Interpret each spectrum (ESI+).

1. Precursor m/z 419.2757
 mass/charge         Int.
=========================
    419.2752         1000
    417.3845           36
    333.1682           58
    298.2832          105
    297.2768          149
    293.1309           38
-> Best ion formula, uncertain: C23H40NaO5+. This ion alone may not settle the call. Observed at 8.4 min.
Assigned peaks: 297.2768: C19H37O2+ | 333.1682: C17H26NaO5+ | 419.2752: C23H40NaO5+ precursor

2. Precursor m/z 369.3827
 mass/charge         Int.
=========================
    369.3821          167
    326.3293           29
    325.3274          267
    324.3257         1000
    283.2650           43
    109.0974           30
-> [M+H]+ of C23H48N2O; probably Stearamidopropyl dimethylamine, CCCCCCCCCCCCCCCCCC(=O)NCCCN(C)C or a near isomer. Class: Fatty Acyls. Observed at 8.6 min.
Candidates for C23H48N2O [M+H]+, with the chance of each: Stearamidopropyl dimethylamine, CCCCCCCCCCCCCCCCCC(=O)NCCCN(C)C: 80% | not listed: 20%
Assigned peaks: 324.3257: C21H42NO+ | 369.3821: C23H49N2O+ precursor

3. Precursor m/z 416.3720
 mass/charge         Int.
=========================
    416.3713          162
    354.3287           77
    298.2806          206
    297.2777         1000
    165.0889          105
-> Ion formula C24H50NO4+; adduct and structure open. A better scan would help confirm this. Observed at 8.4 min.
Assigned peaks: 297.2777: C19H37O2+ | 416.3713: C24H50NO4+ precursor

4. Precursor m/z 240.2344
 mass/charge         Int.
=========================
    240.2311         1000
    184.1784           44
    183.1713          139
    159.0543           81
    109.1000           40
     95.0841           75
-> Best ion formula, uncertain: C15H30NO+. A better scan would help confirm this. Observed at 6.2 min.

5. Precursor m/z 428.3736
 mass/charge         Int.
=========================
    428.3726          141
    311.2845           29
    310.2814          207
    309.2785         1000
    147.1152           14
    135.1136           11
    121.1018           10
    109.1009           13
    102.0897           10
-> [M]+ of C25H50NO4; a weak lead is CCCCCCCCC=CCCCCCCCC(=O)OCC[N+](C)(CCO)CCO or something close to it. Observed at 8.2 min.
Candidates for C25H50NO4 [M]+, with the chance of each: CCCCCCCCC=CCCCCCCCC(=O)OCC[N+](C)(CCO)CCO: 59% | not listed: 41%
Assigned peaks: 309.2785: C20H37O2+ | 428.3726: C25H50NO4+ precursor

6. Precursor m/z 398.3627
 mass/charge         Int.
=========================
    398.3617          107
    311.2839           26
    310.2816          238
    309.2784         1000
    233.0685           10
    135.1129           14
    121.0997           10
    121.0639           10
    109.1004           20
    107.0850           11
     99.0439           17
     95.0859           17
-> [M]+ of C24H48NO3; a weak lead is CCCCCCCCC=CCCCCCCCC(=O)OCC[N+](C)(C)CCO or something close to it. Class: Fatty Acyls. Observed at 8.5 min.
Candidates for C24H48NO3 [M]+, with the chance of each: CCCCCCCCC=CCCCCCCCC(=O)OCC[N+](C)(C)CCO: 58% | not listed: 42%
Assigned peaks: 309.2784: C20H37O2+ | 398.3617: C24H48NO3+ precursor

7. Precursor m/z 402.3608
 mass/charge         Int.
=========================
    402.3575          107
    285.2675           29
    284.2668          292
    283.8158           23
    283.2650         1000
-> Best ion formula, uncertain: C23H48NO4+. Observed at 8.1 min.
Candidates for C23H48NO4 [M]+, with the chance of each: 2-hexadecanoyloxyethyl-bis(2-hydroxyethyl)-methylazanium, CCCCCCCCCCCCCCCC(=O)OCC[N+](C)(CCO)CCO: 47% | not listed: 53%
Assigned peaks: 283.2650: C18H35O2+ | 402.3575: C23H48NO4+ precursor

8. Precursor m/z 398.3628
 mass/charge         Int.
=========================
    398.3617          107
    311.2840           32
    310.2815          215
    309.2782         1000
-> [M]+ of C24H48NO3; a weak lead is CCCCCCCCC=CCCCCCCCC(=O)OCC[N+](C)(C)CCO or something close to it. Class: Fatty Acyls. Observed at 8.5 min.
Candidates for C24H48NO3 [M]+, with the chance of each: CCCCCCCCC=CCCCCCCCC(=O)OCC[N+](C)(C)CCO: 58% | not listed: 42%
Assigned peaks: 309.2782: C20H37O2+ | 398.3617: C24H48NO3+ precursor

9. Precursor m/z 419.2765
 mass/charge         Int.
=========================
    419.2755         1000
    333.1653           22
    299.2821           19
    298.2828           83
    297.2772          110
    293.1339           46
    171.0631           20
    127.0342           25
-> Best ion formula, uncertain: C23H40NaO5+. This ion alone may not settle the call. Observed at 8.4 min.
Assigned peaks: 293.1339: C14H22NaO5+ | 297.2772: C19H37O2+ | 333.1653: C17H26NaO5+ | 419.2755: C23H40NaO5+ precursor

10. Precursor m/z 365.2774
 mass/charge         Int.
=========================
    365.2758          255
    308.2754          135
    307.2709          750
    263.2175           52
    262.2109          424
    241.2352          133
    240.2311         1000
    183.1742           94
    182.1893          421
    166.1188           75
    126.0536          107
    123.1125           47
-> [M+Na]+ of C19H38N2O3; probably Lauramidopropyl betaine, CCCCCCCCCCCC(=O)NCCC[N+](C)(C)CC(=O)[O-] or a near isomer. Class: Carboxylic acids and derivatives. Observed at 6.2 min.
Candidates for C19H38N2O3 [M+Na]+, with the chance of each: Lauramidopropyl betaine, CCCCCCCCCCCC(=O)NCCC[N+](C)(C)CC(=O)[O-]: 76% | not listed: 24%
Assigned peaks: 166.1188: C8H17NNaO+ | 182.1893: C12H24N+ | 183.1742: C12H23O+ | 240.2311: C15H30NO+ | 262.2109: C15H29NNaO+ | 365.2758: C19H38N2NaO3+ precursor

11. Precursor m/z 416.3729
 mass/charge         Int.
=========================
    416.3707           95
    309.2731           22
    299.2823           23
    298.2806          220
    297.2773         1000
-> Best ion formula, uncertain: C24H50NO4+. Observed at 8.4 min.
Candidates for C24H50NO4 [M]+, with the chance of each: CCCCCCCCCCCCCCCCC(=O)OCC[N+](C)(CCO)CCO (in silico): 11% | not listed: 89%
Assigned peaks: 297.2773: C19H37O2+ | 416.3707: C24H50NO4+ precursor

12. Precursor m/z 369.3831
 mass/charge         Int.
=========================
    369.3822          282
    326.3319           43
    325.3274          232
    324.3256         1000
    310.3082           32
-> [M+H]+ of C23H48N2O; probably Stearamidopropyl dimethylamine, CCCCCCCCCCCCCCCCCC(=O)NCCCN(C)C or a near isomer. Observed at 8.6 min.
Candidates for C23H48N2O [M+H]+, with the chance of each: Stearamidopropyl dimethylamine, CCCCCCCCCCCCCCCCCC(=O)NCCCN(C)C: 80% | not listed: 20%
Assigned peaks: 324.3256: C21H42NO+ | 369.3822: C23H49N2O+ precursor

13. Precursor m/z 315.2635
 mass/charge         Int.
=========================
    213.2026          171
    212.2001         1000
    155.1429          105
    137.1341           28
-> [M+H]+ of C17H34N2O3; best candidate, uncertain: 2-[3-(decanoylamino)propyl-dimethylazaniumyl]acetate, CCCCCCCCCC(=O)NCCC[N+](C)(C)CC(=O)[O-]. Observed at 5.4 min.
Candidates for C17H34N2O3 [M+H]+, with the chance of each: 2-[3-(decanoylamino)propyl-dimethylazaniumyl]acetate, CCCCCCCCCC(=O)NCCC[N+](C)(C)CC(=O)[O-]: 54% | not listed: 46%
Assigned peaks: 155.1429: C10H19O+ | 212.2001: C13H26NO+

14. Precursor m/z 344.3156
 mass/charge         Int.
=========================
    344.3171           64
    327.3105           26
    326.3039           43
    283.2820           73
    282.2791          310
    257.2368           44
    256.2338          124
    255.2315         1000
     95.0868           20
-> Best ion formula, uncertain: C20H42NO3+. Observed at 7.6 min.
Assigned peaks: 255.2315: C16H31O2+ | 282.2791: C18H36NO+ | 326.3039: C20H40NO2+ | 344.3171: C20H42NO3+ precursor

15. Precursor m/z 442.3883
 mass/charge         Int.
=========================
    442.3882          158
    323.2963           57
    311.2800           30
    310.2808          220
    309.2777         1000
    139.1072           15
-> Best ion formula, uncertain: C26H52NO4+. A better scan would help confirm this. Observed at 8.7 min.
Assigned peaks: 309.2777: C20H37O2+ | 323.2963: C21H39O2+ | 442.3882: C26H52NO4+ precursor

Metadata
Species named by the depositors: Homo sapiens
MS platform: maXis
Sample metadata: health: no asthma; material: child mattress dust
Project: Mattress Dust
Tags: asthma
MassIVE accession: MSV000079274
